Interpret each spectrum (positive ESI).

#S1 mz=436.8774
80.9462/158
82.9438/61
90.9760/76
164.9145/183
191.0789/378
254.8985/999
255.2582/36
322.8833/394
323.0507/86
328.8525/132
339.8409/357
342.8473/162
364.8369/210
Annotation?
Reads as inorganic or metal-containing ion. A better scan would help confirm this. Estimated probability 0.51. tR 1.1 min.

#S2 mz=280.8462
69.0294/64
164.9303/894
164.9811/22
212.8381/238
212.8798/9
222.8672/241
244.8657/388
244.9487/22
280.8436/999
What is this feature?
Reads as inorganic or metal-containing ion. Estimated probability 0.80. tR 1.2 min.

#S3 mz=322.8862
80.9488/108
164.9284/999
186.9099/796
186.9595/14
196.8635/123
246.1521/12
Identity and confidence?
Reads as inorganic or metal-containing ion. Estimated probability 0.80. tR 1.1 min.

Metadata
Source: Mus musculus
Acquired on: 6545 Q-TOF LC/MS
Material: bronchoalveolar lavage fluid
Latitude and longitude as deposited: 40.00 N, 83.02 W
Treatment: sham (no EV treatment)
Health: ARDS model
Extract: chloroform-methanol-water (1:3:1)
Project: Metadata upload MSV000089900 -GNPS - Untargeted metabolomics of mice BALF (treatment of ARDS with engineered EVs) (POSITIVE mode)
